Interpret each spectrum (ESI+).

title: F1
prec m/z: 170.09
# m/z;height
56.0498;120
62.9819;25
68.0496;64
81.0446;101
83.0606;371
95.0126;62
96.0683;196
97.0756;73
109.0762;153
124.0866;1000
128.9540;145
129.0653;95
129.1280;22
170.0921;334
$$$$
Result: By mass alone: 56.0498 C3H6N+. No formula scored well. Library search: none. tR 12.4 min.

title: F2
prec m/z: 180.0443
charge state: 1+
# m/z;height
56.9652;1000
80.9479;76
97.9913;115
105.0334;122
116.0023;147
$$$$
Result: Likely calcium adduct ion: CaC6H10N3O+. tR 12.4 min.

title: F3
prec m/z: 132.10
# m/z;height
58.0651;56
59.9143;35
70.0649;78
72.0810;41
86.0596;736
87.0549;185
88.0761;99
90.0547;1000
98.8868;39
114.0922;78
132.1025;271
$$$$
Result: By mass alone: 90.0547 C3H8NO2+, 88.0761 C4H10NO+, 87.0549 C3H7N2O+, 86.0596 C4H8NO+, 70.0649 C4H8N+, 58.0651 C3H8N+. No formula scored well. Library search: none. tR 12.4 min.

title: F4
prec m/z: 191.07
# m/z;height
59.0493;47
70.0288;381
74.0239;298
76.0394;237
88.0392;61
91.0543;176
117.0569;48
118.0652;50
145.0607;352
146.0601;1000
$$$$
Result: By mass alone: 118.0652 C8H8N+, 91.0543 C7H7+, 70.0288 C3H4NO+. Possible markers: 91.0543 (benzyl or tropylium). No formula scored well. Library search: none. tR 12.5 min.

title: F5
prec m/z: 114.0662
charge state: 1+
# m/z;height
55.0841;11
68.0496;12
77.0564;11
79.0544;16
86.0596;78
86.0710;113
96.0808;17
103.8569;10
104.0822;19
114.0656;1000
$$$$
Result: By mass alone: 86.0710 C3H8N3+, 86.0596 C4H8NO+, 68.0496 C4H6N+. No formula scored well. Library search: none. tR 12.5 min.

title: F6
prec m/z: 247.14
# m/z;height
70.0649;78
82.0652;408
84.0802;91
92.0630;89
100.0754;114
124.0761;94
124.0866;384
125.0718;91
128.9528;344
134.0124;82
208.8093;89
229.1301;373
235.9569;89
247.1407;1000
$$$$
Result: By mass alone: 124.0866 C6H10N3+, 100.0754 C5H10NO+, 82.0652 C5H8N+, 70.0649 C4H8N+. Possible markers: 70.0649 (proline immonium). No formula scored well. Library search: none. tR 12.5 min.

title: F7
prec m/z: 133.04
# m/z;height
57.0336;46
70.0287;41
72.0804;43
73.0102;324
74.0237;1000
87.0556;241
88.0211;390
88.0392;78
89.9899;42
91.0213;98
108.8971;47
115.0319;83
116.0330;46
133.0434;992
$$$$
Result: No formula scored well. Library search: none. tR 12.5 min.

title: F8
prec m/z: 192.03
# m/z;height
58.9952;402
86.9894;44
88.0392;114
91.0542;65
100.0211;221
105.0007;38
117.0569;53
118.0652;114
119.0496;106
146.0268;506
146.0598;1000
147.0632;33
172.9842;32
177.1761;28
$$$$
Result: No formula scored well. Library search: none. tR 12.5 min.

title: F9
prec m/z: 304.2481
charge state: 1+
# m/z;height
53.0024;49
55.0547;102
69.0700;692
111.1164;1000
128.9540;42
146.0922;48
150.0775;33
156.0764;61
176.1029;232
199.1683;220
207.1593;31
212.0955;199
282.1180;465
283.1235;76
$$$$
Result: By mass alone: 111.1164 C8H15+, 69.0700 C5H9+. No formula scored well. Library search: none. tR 12.5 min.

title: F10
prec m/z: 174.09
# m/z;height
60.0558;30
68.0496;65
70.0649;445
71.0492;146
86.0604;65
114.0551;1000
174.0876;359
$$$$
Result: By mass alone: 86.0604 C4H8NO+, 71.0492 C4H7O+, 70.0649 C4H8N+, 68.0496 C4H6N+. Possible markers: 70.0649 (proline immonium). No formula scored well. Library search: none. tR 12.5 min.

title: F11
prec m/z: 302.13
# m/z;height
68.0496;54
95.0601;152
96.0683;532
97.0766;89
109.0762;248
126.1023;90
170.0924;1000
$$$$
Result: By mass alone: 170.0924 C7H12N3O2+, 126.1023 C6H12N3+, 109.0762 C6H9N2+, 95.0601 C5H7N2+, 68.0496 C4H6N+. No formula scored well. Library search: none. tR 12.5 min.

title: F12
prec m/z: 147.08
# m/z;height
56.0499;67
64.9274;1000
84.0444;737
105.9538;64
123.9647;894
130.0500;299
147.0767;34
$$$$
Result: No formula scored well. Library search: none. tR 12.6 min.

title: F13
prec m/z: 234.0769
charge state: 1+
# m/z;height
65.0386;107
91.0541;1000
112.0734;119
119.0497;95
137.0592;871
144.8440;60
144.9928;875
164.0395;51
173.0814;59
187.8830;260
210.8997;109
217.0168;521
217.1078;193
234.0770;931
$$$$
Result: By mass alone: 91.0541 C7H7+, 65.0386 C5H5+. Possible markers: 91.0541 (benzyl or tropylium). No formula scored well. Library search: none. tR 12.6 min.

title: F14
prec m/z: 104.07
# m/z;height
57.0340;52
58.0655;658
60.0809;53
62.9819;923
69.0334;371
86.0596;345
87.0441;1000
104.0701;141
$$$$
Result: By mass alone: 87.0441 C4H7O2+, 86.0596 C4H8NO+, 60.0809 C3H10N+, 58.0655 C3H8N+. No formula scored well. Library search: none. tR 12.6 min.

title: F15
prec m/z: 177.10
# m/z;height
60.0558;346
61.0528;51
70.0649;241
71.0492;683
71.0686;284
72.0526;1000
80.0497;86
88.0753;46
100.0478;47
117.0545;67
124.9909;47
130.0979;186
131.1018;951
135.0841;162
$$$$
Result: By mass alone: 130.0979 C5H12N3O+, 117.0545 C5H9O3+, 80.0497 C5H6N+, 71.0492 C4H7O+, 70.0649 C4H8N+. Possible markers: 70.0649 (proline immonium). No formula scored well. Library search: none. tR 12.6 min.

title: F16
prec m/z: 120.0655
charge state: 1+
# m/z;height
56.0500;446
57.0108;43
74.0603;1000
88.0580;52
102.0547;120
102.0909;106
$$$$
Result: By mass alone: 102.0547 C4H8NO2+, 74.0603 C3H8NO+. No formula scored well. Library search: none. tR 12.6 min.

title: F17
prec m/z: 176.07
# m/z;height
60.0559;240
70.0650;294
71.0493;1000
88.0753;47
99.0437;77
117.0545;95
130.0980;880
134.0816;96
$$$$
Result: By mass alone: 71.0493 C4H7O+, 70.0650 C4H8N+. Possible markers: 70.0650 (proline immonium). No formula scored well. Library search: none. tR 12.6 min.

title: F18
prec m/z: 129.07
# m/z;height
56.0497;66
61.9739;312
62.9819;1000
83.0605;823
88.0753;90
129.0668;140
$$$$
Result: No formula scored well. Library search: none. tR 12.6 min.

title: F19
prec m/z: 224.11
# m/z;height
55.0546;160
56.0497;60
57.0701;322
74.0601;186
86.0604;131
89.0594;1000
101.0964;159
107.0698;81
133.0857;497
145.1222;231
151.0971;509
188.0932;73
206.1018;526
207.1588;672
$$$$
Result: By mass alone: 86.0604 C4H8NO+, 74.0601 C3H8NO+, 57.0701 C4H9+, 56.0497 C3H6N+, 55.0546 C4H7+. No formula scored well. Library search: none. tR 12.6 min.

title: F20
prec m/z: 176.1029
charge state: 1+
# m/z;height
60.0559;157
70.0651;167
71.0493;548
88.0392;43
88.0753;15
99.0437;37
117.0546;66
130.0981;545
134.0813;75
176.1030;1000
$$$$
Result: By mass alone: 134.0813 C5H12NO3+, 117.0546 C5H9O3+, 99.0437 C5H7O2+, 88.0392 C3H6NO2+, 71.0493 C4H7O+, 70.0651 C4H8N+. Possible markers: 70.0651 (proline immonium). No formula scored well. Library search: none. tR 12.6 min.

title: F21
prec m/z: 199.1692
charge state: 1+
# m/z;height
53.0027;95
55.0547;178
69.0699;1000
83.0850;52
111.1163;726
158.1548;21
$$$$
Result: By mass alone: 69.0699 C5H9+, 55.0547 C4H7+. No formula scored well. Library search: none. tR 12.6 min.

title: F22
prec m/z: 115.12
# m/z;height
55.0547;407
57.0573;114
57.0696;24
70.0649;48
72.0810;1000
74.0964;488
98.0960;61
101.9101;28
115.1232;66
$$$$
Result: No formula scored well. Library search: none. tR 12.7 min.

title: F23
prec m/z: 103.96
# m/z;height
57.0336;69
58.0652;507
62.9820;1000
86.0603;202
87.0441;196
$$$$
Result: No formula scored well. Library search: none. tR 12.7 min.

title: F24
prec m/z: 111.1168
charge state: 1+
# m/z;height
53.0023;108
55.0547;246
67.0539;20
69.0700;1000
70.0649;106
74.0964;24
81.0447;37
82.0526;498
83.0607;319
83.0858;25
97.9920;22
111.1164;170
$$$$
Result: By mass alone: 69.0700 C5H9+, 55.0547 C4H7+. No formula scored well. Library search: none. tR 12.7 min.

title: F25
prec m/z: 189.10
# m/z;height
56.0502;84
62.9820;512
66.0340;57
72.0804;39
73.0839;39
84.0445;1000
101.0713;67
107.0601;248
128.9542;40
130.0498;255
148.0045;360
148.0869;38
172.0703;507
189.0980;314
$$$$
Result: By mass alone: 130.0498 C5H8NO3+, 107.0601 C6H7N2+, 101.0713 C4H9N2O+, 84.0445 C4H6NO+, 66.0340 C4H4N+. Possible markers: 84.0445 (glutamate or glutamine fragment). No formula scored well. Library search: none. tR 12.7 min.

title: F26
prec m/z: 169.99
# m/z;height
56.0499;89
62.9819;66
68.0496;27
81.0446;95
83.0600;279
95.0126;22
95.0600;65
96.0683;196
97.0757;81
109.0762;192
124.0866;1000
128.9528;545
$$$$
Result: No formula scored well. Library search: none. tR 12.7 min.

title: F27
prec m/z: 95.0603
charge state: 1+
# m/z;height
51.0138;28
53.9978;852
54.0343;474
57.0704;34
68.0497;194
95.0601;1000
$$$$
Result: By mass alone: 68.0497 C4H6N+, 54.0343 C3H4N+. No formula scored well. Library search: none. tR 12.7 min.

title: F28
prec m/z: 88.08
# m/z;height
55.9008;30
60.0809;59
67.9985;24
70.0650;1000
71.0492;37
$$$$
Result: No formula scored well. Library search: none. tR 12.7 min.

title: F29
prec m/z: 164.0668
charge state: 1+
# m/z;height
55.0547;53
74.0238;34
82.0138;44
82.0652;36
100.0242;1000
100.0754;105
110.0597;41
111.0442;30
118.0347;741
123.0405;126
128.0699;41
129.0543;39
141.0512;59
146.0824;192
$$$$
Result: Likely magnesium adduct ion: MgC6H10N3O+. tR 12.7 min.

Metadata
Source: Homo sapiens
Acquired on: Q Exactive
Method: pHILIC, Q Exactive, positive mode MS/MS
Smoking: Smoker
Extract: chloroform/methanol/water (1:3:1)
Clinical group: resistant hypertension patients
Material: urine
Title: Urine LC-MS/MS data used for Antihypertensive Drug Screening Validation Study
